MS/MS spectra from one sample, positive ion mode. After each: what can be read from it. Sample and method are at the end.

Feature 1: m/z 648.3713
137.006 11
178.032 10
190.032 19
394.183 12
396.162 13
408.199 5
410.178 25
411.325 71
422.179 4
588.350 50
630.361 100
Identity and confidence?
Precursor loses H2O to 630.361, C2H4O2 to 588.350. Observed at 347 s.

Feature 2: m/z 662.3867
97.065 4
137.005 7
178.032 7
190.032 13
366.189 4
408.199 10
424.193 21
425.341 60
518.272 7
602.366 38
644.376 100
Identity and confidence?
Ion formula probably C40H56NO5S+. Observed at 350 s.
Assigned peaks: 644.376 C40H54NO4S+ loss of H2O; 602.366 C38H52NO3S+ loss of C2H4O2; 518.272 C32H40NO3S+; 425.341 C29H45O2+; 424.193 C25H30NO3S+; 408.199 C25H30NO2S+; 366.189 C23H28NOS+; 190.032 C10H8NOS+; 178.032 C9H8NOS+; 137.005 C7H5OS+; 97.065 C6H9O+

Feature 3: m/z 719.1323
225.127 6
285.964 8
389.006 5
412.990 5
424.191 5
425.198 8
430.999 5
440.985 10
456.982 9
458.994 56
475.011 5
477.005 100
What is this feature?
Ranked ion formulas (unconfirmed): C29H27N4O18+ (100% of fragment height). Observed at 351 s.

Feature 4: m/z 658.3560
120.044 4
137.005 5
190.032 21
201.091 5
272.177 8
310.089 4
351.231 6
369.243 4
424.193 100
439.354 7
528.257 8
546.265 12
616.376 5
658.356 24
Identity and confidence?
Ranked ion formulas (unconfirmed): C34H53NNaO10+ (92% of fragment height). Observed at 353 s.

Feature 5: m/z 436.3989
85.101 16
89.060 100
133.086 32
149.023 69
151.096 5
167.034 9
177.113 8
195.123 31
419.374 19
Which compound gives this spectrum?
[M+NH4]+ of C24H50O5; probably 2-[2-[2-(2-hexadecoxyethoxy)ethoxy]ethoxy]ethanol, CCCCCCCCCCCCCCCCOCCOCCOCCOCCO or a near isomer. Observed at 355 s.
Possible structures for C24H50O5 [M+NH4]+ (probability): 2-[2-[2-(2-hexadecoxyethoxy)ethoxy]ethoxy]ethanol, CCCCCCCCCCCCCCCCOCCOCCOCCOCCO, p=0.70; none of these, p=0.30
Assigned peaks: 419.374 C24H51O5+ loss of NH3; 195.123 C8H19O5+; 151.096 C6H15O4+; 85.101 C6H13+

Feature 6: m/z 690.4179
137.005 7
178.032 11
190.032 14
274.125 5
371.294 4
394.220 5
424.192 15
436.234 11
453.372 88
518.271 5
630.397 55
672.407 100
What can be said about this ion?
Precursor loses H2O to 672.407, C2H4O2 to 630.397. Ranked ion formulas (unconfirmed): C36H61NNaO10+ (96% of fragment height). Observed at 357 s.

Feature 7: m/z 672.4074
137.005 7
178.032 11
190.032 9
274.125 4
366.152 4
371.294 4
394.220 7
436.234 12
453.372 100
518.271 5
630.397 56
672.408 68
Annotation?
Precursor loses C2H2O to 630.397. Ranked ion formulas (unconfirmed): C36H59NNaO9+ (96% of fragment height). Observed at 358 s.

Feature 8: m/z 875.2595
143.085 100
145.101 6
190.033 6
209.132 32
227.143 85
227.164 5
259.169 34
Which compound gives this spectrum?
By mass alone: 145.101 C11H13+, 143.085 C11H11+. Observed at 362 s.

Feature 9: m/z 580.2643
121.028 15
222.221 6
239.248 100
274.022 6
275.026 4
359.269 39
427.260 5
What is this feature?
Ranked ion formulas (unconfirmed): C31H38N3O8+ (91% of fragment height). Observed at 364 s.

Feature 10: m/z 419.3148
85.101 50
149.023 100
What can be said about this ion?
[M+H]+ of C26H42O4; a weak lead is Diisononyl phthalate, CC(C)CCCCCCOC(=O)c1ccccc1C(=O)OCCCCCCC(C)C or something close to it. Likely class: Benzene and substituted derivatives. Observed at 364 s.
Possible structures for C26H42O4 [M+H]+ (probability): Diisononyl phthalate, CC(C)CCCCCCOC(=O)c1ccccc1C(=O)OCCCCCCC(C)C, p=0.61; Dinonyl phthalate, CCCCCCCCCOC(=O)c1ccccc1C(=O)OCCCCCCCCC, p=0.06; Octyl decyl phthalate, CCCCCCCCCCOC(=O)c1ccccc1C(=O)OCCCCCCCC, p=0.05; none of these, p=0.28
Assigned peaks: 149.023 C8H5O3+; 85.101 C6H13+

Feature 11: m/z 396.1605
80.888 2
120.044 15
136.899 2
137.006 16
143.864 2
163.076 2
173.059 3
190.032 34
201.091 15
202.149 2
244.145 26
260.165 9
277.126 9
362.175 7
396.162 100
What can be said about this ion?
Ion formula probably C23H26NO3S+. Observed at 366 s.
Assigned peaks: 396.162 C23H26NO3S+ (precursor); 362.175 C23H24NO3+ loss of H2S; 277.126 C16H21O2S+; 260.165 C16H22NO2+; 244.145 C16H20O2+•; 201.091 C13H13O2+; 190.032 C10H8NOS+; 173.059 C11H9O2+; 163.076 C10H11O2+; 137.006 C7H5OS+; 120.044 C7H6NO+

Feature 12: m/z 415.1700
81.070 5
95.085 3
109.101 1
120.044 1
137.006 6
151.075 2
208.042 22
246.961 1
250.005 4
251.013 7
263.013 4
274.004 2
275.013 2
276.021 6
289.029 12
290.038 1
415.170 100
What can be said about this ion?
By mass alone: 109.101 C8H13+, 95.085 C7H11+, 81.070 C6H9+. Ranked ion formulas (unconfirmed): C22H27N2O4S+ (89% of fragment height). Observed at 375 s.

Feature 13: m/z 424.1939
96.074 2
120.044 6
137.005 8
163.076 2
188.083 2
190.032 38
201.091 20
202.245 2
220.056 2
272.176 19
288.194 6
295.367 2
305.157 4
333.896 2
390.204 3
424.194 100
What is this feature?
Ranked ion formulas (unconfirmed): C25H30NO3S+ (80% of fragment height). Assuming C25H30NO3S+: main product ions: 305.157 C18H25O2S+, 288.194 C18H26NO2+, 201.091 C13H13O2+, 190.032 C10H8NOS+, 163.076 C10H11O2+, 137.005 C7H5OS+, 120.044 C7H6NO+. Observed at 414 s.

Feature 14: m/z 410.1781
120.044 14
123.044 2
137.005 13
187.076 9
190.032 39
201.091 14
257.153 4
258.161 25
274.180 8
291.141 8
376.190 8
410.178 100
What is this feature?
C24H28NO3S+; most likely C24H27NO3S as [M+H]+. No structure assigned. Likely class: Benzopyrans. Observed at 436 s.
Assigned peaks: 410.178 C24H28NO3S+ (precursor); 376.190 C24H26NO3+ loss of H2S; 291.141 C17H23O2S+; 274.180 C17H24NO2+; 258.161 C17H22O2+•; 257.153 C17H21O2+; 201.091 C13H13O2+; 190.032 C10H8NOS+; 187.076 C12H11O2+; 137.005 C7H5OS+; 123.044 C7H7O2+; 120.044 C7H6NO+

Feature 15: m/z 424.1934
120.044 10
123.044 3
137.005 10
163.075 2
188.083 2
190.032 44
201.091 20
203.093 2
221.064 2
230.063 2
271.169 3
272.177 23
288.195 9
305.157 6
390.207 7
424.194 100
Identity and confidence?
Precursor loses H2S to 390.207. Ranked ion formulas (unconfirmed): C25H30NO3S+ (100% of fragment height). The first would be C25H29NO3S as [M+H]+. Assuming C25H30NO3S+: assigned ions: 390.207 C25H28NO3+, 305.157 C18H25O2S+, 288.195 C18H26NO2+, 271.169 C18H23O2+, 230.063 C13H12NOS+, 221.064 C12H13O2S+, 201.091 C13H13O2+, 190.032 C10H8NOS+, 163.075 C10H11O2+, 137.005 C7H5OS+, 123.044 C7H7O2+, 120.044 C7H6NO+. Observed at 445 s.

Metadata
Species: Pseudomonas
Mass spectrometer: Q Exactive
Study design: Bioactivity-guided fractionation of a crude Pseudomonas extract. The extract was separated by solid-phase extraction steps and numbered fractions, which were analysed by LC-MS/MS.
Fraction: 12
Study: Fractions Pseudomonas
Tags: Bioactivity guided fractionation
